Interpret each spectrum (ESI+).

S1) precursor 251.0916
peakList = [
    (251.0913, 21, "precursor"),
    (234.0848, 6),
    (233.1533, 7),
    (233.1144, 10),
    (233.0808, 100, "C13H13O4+ loss of H2O"),
    (209.1165, 7),
    (205.1223, 7),
    (205.0859, 81, "C12H13O3+ loss of CH2O2"),
    (192.0784, 12, "C11H12O3+•"),
    (191.0699, 10, "C11H11O3+ loss of C2H4O2"),
    (189.0906, 5, "C12H13O2+ loss of CH2O3"),
    (187.1125, 6),
    (181.0496, 35, "C9H9O4+ loss of C4H6O"),
    (177.0910, 9, "C11H13O2+ loss of C2H2O3"),
    (174.0677, 6),
    (163.0390, 14, "C9H7O3+ loss of C4H8O2"),
    (137.0598, 8, "C8H9O2+"),
    (81.0700, 5, "C6H9+")
]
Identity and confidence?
Likely Citrinin, CC1=C2C(=COC(C)C2C)C(=O)C(C(=O)O)=C1O (C13H14O5, [M+H]+). Elutes at 3.6 min.
Chance of each structure for C13H14O5 [M+H]+: Citrinin, CC1=C2C(=COC(C)C2C)C(=O)C(C(=O)O)=C1O: 86%; something else: 14%

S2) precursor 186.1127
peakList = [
    (168.1101, 14),
    (167.1066, 60),
    (149.0961, 20),
    (139.1118, 8),
    (125.0597, 13, "C7H9O2+ loss of C2H7NO"),
    (123.1168, 31),
    (122.1045, 19),
    (121.1012, 94),
    (102.0914, 24, "C5H12NO+ loss of C4H4O2"),
    (102.0550, 23, "C4H8NO2+ loss of C5H8O"),
    (95.0855, 8, "C7H11+ loss of C2H5NO3"),
    (93.0699, 21, "C7H9+ loss of C2H7NO3"),
    (85.0284, 14, "C4H5O2+"),
    (82.0732, 12),
    (81.0699, 100, "C6H9+"),
    (79.0542, 17, "C6H7+"),
    (67.0544, 29, "C5H7+"),
    (57.0702, 27, "C4H9+")
]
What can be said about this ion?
C9H16NO3+; most likely C9H15NO3 as [M+H]+. No structure assigned. This scan alone may not settle the call. Elutes at 3.6 min.
Chance of each structure for C9H15NO3 [M+H]+: CC(=O)CC(=O)NC(=O)CC(C)C (in silico): 6%; 2-methyl-N-(3-oxobutanoyl)butanamide, CCC(C)C(=O)NC(=O)CC(C)=O: 5%; N-(3-oxobutanoyl)pentanamide, CCCCC(=O)NC(=O)CC(C)=O: 3%; something else: 86%

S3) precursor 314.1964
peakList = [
    (279.1590, 23, "C16H23O4+ loss of H2O + NH3"),
    (273.0756, 7),
    (270.1417, 10),
    (269.1388, 100, "C14H21O5+ loss of C2H7N"),
    (261.1483, 14, "C16H21O3+ loss of 2 H2O + NH3"),
    (251.1287, 11, "C14H19O4+ loss of C2H9NO"),
    (243.1378, 8, "C16H19O2+ loss of H9NO3"),
    (225.1105, 14),
    (224.1043, 6),
    (209.1167, 15, "C12H17O3+"),
    (207.1005, 13),
    (197.1287, 17),
    (177.0887, 11),
    (165.0907, 8, "C10H13O2+"),
    (163.0726, 11),
    (151.0754, 6, "C9H11O2+"),
    (149.0600, 7, "C9H9O2+"),
    (120.0826, 6)
]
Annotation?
C16H28NO5+; most likely C16H24O5 as [M+NH4]+. No structure assigned. This scan alone may not settle the call. Elutes at 3.6 min.

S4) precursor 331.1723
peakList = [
    (313.1186, 16),
    (291.1196, 6),
    (271.1080, 16),
    (241.1044, 17, "C8H13N6O3+ loss of C4H10O2"),
    (239.1252, 10, "C9H15N6O2+ loss of C3H8O3"),
    (223.0940, 54),
    (211.0939, 17, "C7H11N6O2+"),
    (207.0991, 32),
    (195.0991, 5, "C7H11N6O+"),
    (193.0835, 87),
    (177.0885, 47, "C7H9N6+"),
    (165.0886, 20, "C6H9N6+"),
    (163.0728, 100, "C6H7N6+"),
    (151.0730, 9),
    (123.1168, 7),
    (116.1070, 9, "C6H14NO+"),
    (109.1013, 7, "C8H13+"),
    (81.0700, 7, "C6H9+")
]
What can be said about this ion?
Ion formula probably C12H23N6O5+. This scan alone may not settle the call. Elutes at 3.6 min.
Chance of each structure: COCN(COC)c1nc(NC=O)nc(N(COC)COC)n1 as [M+H]+: 6%; COCN(CO)c1nc(N(CO)COC)nc(N(CO)COC)n1 as [M+H-H2O]+: 4%; COCN(CO)c1nc(N(CO)CO)nc(N(COC)COC)n1 as [M+H-H2O]+: 3%; something else: 87%

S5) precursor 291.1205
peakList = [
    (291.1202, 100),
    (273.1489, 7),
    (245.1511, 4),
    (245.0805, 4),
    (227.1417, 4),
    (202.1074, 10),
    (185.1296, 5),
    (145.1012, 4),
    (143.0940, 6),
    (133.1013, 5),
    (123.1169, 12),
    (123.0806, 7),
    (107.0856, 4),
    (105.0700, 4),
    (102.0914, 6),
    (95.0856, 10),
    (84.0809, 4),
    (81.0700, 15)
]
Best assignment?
Small ions: 145.1012 C11H13+, 133.1013 C10H13+, 123.1169 C9H15+, 123.0806 C8H11O+, 107.0856 C8H11+, 105.0700 C8H9+, 102.0914 C5H12NO+, 95.0856 C7H11+, 84.0809 C5H10N+, 81.0700 C6H9+. No formula scored well. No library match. Elutes at 3.6 min.

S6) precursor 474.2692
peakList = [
    (474.2693, 23, "precursor"),
    (260.1496, 8, "C12H22NO5+"),
    (159.0652, 7, "C7H11O4+"),
    (142.1227, 5, "C8H16NO+"),
    (123.1168, 20, "C9H15+"),
    (116.1070, 100, "C6H14NO+"),
    (84.0808, 7, "C5H10N+"),
    (81.0699, 9, "C6H9+"),
    (76.0758, 10, "C3H10NO+")
]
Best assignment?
Ion formula probably C23H40NO9+. Elutes at 3.6 min.

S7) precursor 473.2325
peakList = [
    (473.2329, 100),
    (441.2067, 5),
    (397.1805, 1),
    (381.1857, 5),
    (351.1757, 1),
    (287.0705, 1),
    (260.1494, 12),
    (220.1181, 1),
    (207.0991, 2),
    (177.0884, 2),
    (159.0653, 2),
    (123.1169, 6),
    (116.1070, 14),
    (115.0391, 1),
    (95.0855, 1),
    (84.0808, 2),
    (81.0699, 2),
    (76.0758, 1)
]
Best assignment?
Losses from the precursor: CH4O to 441.2067. Small ions: 159.0653 C7H11O4+, 123.1169 C9H15+, 116.1070 C6H14NO+, 115.0391 C5H7O3+, 95.0855 C7H11+, 84.0808 C5H10N+, 81.0699 C6H9+, 76.0758 C3H10NO+. No formula scored well. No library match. Elutes at 3.6 min.

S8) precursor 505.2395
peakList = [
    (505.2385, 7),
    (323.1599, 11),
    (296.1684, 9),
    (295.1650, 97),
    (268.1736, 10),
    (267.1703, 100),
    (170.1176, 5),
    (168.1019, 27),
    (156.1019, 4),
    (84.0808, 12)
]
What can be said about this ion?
Small ions: 170.1176 C9H16NO2+, 84.0808 C5H10N+. No formula scored well. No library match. Elutes at 3.7 min.

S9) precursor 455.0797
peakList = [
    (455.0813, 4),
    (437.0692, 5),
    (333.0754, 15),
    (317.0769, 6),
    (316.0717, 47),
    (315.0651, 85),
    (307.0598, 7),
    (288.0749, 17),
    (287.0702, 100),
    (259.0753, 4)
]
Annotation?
No formula scored well. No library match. Elutes at 3.7 min.

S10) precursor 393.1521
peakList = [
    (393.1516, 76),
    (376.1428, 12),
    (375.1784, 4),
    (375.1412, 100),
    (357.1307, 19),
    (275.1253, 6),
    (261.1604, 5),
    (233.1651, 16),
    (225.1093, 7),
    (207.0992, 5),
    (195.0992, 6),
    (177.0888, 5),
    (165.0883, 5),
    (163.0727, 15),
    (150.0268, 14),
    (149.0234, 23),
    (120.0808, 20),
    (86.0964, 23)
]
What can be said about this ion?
Losses from the precursor: H2O to 375.1412, 2 H2O to 357.1307. Small ions: 120.0808 C8H10N+, 86.0964 C5H12N+. No formula scored well. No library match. Elutes at 3.7 min.

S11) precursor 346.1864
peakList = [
    (327.1956, 31),
    (309.1848, 16),
    (201.1642, 16, "C15H21+"),
    (199.1482, 23, "C15H19+"),
    (199.0602, 82, "C9H11O5+"),
    (188.1518, 18),
    (187.1482, 80, "C14H19+"),
    (181.0496, 100, "C9H9O4+"),
    (159.1169, 18, "C12H15+"),
    (157.1011, 17, "C12H13+"),
    (153.0547, 28, "C8H9O3+"),
    (147.1169, 14, "C11H15+"),
    (145.1013, 46, "C11H13+"),
    (123.0441, 18, "C7H7O2+"),
    (109.1013, 23, "C8H13+"),
    (95.0491, 16, "C6H7O+"),
    (87.0441, 31, "C4H7O2+"),
    (81.0699, 14, "C6H9+")
]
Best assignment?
C16H28NO7+; most likely C16H24O7 as [M+NH4]+. No structure assigned. Elutes at 3.7 min.

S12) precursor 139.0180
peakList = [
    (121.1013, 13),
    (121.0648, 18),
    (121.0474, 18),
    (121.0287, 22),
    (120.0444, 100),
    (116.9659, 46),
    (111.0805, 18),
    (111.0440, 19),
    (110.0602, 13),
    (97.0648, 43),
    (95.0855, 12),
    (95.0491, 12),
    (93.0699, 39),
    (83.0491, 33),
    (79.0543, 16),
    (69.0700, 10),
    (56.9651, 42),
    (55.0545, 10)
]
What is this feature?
No formula scored well. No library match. Elutes at 3.7 min.

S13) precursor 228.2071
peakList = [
    (210.1114, 48),
    (186.9563, 58),
    (183.1490, 73, "C10H19N2O+ loss of C2H7N"),
    (181.9507, 68),
    (168.0748, 42),
    (163.9404, 82),
    (156.1385, 84, "C9H18NO+ loss of C3H8N2"),
    (111.0441, 37),
    (109.1013, 93, "C8H13+"),
    (107.0855, 36, "C8H11+"),
    (100.1121, 56, "C6H14N+"),
    (95.0856, 55, "C7H11+"),
    (86.0965, 50, "C5H12N+"),
    (81.0700, 46, "C6H9+"),
    (72.0809, 100, "C4H10N+"),
    (69.0700, 67, "C5H9+"),
    (67.0545, 57, "C5H7+"),
    (57.0701, 38, "C4H9+")
]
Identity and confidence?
Composition C12H26N3O+; not identified further. This scan alone may not settle the call. Elutes at 3.7 min.

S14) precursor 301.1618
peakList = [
    (239.1250, 7, "C9H15N6O2+ loss of C2H6O2"),
    (225.1095, 10, "C8H13N6O2+ loss of C3H8O2"),
    (207.0989, 7, "C8H11N6O+ loss of C3H10O3"),
    (195.0991, 14, "C7H11N6O+"),
    (191.0703, 5),
    (189.0659, 20),
    (177.0884, 16),
    (171.0553, 40),
    (165.0884, 5, "C6H9N6+"),
    (163.0726, 100, "C6H7N6+")
]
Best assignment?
C11H21N6O4+; most likely C11H20N6O4 as [M+H]+. No structure assigned. Elutes at 3.7 min.
Chance of each structure: COCNc1nc(N(CO)COC)nc(N(CO)COC)n1 as [M+H-H2O]+: 18%; COCNc1nc(NC(C)=O)nc(N(COC)COC)n1 as [M+H]+: 7%; COCN(CO)c1nc(NCO)nc(N(COC)COC)n1 as [M+H-H2O]+: 6%; COCNc1nc(N(C)COC)nc(N(C=O)COC)n1 as [M+H]+: 4%; something else: 65%

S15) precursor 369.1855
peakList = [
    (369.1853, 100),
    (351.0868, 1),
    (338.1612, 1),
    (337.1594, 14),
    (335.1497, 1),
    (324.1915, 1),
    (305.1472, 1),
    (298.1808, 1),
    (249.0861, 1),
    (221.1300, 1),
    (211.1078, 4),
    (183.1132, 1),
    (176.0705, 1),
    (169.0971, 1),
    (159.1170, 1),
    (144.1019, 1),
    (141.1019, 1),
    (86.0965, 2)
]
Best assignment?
Losses from the precursor: CH4O to 337.1594. Small ions: 169.0971 C8H13N2O2+, 159.1170 C12H15+, 144.1019 C7H14NO2+, 86.0965 C5H12N+. No formula scored well. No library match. Elutes at 3.8 min.

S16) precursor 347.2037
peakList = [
    (239.1251, 52),
    (209.1145, 10),
    (207.0989, 9),
    (177.0883, 15, "C7H9N6+"),
    (163.0726, 100, "C6H7N6+")
]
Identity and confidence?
Tentatively COCNc1nc(N(COC)COC)nc(N(COC)COC)n1 (C13H26N6O5, [M+H]+). Class: Triazines. Elutes at 3.8 min.
Chance of each structure for C13H26N6O5 [M+H]+: COCNc1nc(N(COC)COC)nc(N(COC)COC)n1: 69%; something else: 31%

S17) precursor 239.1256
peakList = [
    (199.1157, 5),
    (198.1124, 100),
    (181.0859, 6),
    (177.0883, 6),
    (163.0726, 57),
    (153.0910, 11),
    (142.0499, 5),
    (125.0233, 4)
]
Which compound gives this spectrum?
Ion formula probably C11H20NaO4+. Another ion of the same compound would help confirm this. Some main peaks are unassigned, so the spectrum may be mixed. Elutes at 3.8 min.

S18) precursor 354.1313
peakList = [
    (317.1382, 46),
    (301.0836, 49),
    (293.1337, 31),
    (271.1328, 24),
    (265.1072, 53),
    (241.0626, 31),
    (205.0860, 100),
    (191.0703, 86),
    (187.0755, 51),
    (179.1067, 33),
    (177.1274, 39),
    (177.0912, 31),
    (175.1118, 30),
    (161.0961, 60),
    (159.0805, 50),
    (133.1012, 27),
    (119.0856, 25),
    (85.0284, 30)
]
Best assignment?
Probably not a sample metabolite as such: calcium adduct ion, CaC11H26N2O8+. Elutes at 3.8 min.

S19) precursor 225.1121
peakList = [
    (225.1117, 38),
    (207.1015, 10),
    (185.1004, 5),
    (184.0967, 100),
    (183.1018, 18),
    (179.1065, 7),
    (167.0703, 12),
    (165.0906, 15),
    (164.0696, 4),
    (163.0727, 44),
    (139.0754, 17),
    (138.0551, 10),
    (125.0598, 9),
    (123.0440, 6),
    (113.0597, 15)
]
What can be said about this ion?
Composition C12H17O4+; not identified further. Elutes at 3.8 min.

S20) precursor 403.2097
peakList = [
    (403.2092, 100, "precursor"),
    (385.2009, 3),
    (263.1625, 3, "C14H24NaO3+"),
    (248.1703, 5),
    (247.1669, 49, "C14H24NaO2+"),
    (227.1409, 2, "C14H20NaO+"),
    (179.0316, 2, "C7H8NaO4+")
]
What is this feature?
C21H32NaO6+; most likely C21H32O6 as [M+Na]+. No structure assigned. Elutes at 3.8 min.

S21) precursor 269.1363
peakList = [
    (207.0989, 20, "C10H16NaO3+ loss of C2H6O2"),
    (178.0924, 4),
    (177.0883, 100, "C9H14NaO2+ loss of C3H8O3"),
    (163.0726, 96, "C8H12NaO2+")
]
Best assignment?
Ion formula probably C12H22NaO5+. Another ion of the same compound would help confirm this. Elutes at 3.8 min.

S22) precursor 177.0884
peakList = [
    (177.0884, 100, "precursor"),
    (160.0757, 3),
    (160.0392, 2),
    (150.0920, 5),
    (150.0782, 2, "C6H8N5+ loss of HCN"),
    (148.0617, 3, "C6H6N5+ loss of CH3N"),
    (136.0624, 2, "C5H6N5+ loss of C2H3N"),
    (131.0856, 2),
    (123.0665, 4, "C5H7N4+ loss of C2H2N2"),
    (119.0492, 6),
    (96.0556, 12, "C4H6N3+ loss of C3H3N3"),
    (94.0400, 1, "C4H4N3+ loss of C3H5N3"),
    (91.0542, 2),
    (84.0557, 1, "C3H6N3+ loss of C4H3N3"),
    (82.0400, 2, "C3H4N3+ loss of C4H5N3"),
    (69.0448, 18, "C3H5N2+"),
    (58.0654, 3),
    (55.0294, 1, "C2H3N2+")
]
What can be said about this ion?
Ion formula probably C7H9N6+. Elutes at 3.8 min.

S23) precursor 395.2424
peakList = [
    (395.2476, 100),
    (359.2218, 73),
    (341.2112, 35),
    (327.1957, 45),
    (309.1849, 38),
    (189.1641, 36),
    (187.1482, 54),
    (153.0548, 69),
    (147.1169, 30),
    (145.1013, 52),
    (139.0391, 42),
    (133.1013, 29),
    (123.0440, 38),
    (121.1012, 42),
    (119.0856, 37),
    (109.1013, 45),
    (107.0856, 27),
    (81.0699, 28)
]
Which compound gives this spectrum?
Losses from the precursor: 2 H2O to 359.2218, 3 H2O to 341.2112. Small ions: 153.0548 C8H9O3+, 147.1169 C11H15+, 145.1013 C11H13+, 139.0391 C7H7O3+, 133.1013 C10H13+, 123.0440 C7H7O2+, 119.0856 C9H11+, 109.1013 C8H13+, 107.0856 C8H11+, 81.0699 C6H9+. No formula scored well. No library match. Elutes at 3.8 min.

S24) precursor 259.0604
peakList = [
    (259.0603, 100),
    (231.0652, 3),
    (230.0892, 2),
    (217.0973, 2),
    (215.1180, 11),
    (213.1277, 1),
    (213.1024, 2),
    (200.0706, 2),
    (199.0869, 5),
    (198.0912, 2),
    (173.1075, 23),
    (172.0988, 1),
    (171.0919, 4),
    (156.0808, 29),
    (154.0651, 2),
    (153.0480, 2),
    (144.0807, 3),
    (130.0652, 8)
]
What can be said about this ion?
Composition C14H11O5+; not identified further. This scan alone may not settle the call. Elutes at 3.9 min.

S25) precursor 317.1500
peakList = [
    (299.1388, 14, "C17H19N2O3+ loss of H2O"),
    (272.0806, 6),
    (170.0600, 6, "C11H8NO+"),
    (161.0961, 4, "C11H13O+"),
    (149.0792, 5),
    (148.0757, 100, "C9H10NO+"),
    (120.0808, 14, "C8H10N+")
]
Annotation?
Ion formula probably C17H21N2O4+. Elutes at 3.9 min.

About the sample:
Organism or sample type: Alternaria
Mass spectrometer: Q Exactive
Time: 3 weeks
Material: fungal culture extract
Method: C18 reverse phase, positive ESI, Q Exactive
Extract: ethyl acetate
Title: Chemical and Genetic Fungal Diversity
